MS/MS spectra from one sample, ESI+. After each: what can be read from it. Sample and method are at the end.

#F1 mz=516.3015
strong (>30%): 499.2756 [C22H43O12+ (loss of NH3)] 212.1184 133.0860 [C6H13O3+] 99.0441 [C5H7O2+] 89.0598 [C4H9O2+] 87.0442 [C4H7O2+]
medium (5-30%): 155.0704 [C8H11O3+] 125.0599 [C7H9O2+] 111.0442 [C6H7O2+] 83.0494 [C5H7O+]
Result: Tentative composition C22H46NO12+. Observed at 245 s.
Ranked candidates for C22H42O12 [M+NH4]+: OCCOCCOCCOCCOC1COC2C(OCCOCCOCCOCCO)COC12 (28%); O=C(CCCCC(=O)OCCOCCOCCOCCO)OCCOCCOCCOCCO (6%); OCCOCCOCCOCCOCCOC1COC2C(OCCOCCOCCO)COC12 (in silico) (3%); none of these (63%)

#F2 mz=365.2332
strong (>30%): 133.0860 89.0598 87.0442 [C4H7O2+]
medium (5-30%): 348.1817 304.1909 177.1122 131.0704 [C6H11O3+] 113.0597 [C6H9O2+] 102.0676 80.0546
Result: Tentative composition C21H33O5+. Observed at 287 s.

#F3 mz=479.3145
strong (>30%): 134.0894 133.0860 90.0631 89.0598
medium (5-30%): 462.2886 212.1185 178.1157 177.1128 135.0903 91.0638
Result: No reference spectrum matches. No confident formula. Losses from the precursor: NH3 to 462.2886. Low-mass fragments fit 133.0860 C6H13O3+, 89.0598 C4H9O2+. Commonly read as 133.0860 (polyethylene glycol unit), 89.0598 (polyethylene glycol unit), though other structures fit. Observed at 248 s.

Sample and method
Source given for the study: environmental samples
Instrument: Q Exactive
Study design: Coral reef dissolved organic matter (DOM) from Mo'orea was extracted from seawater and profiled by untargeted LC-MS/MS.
Method: Q Exactive LC-MS/MS, PPL extract
Material: seawater DOM (PPL extract)
Setting: coral reef, Mo'orea
Title: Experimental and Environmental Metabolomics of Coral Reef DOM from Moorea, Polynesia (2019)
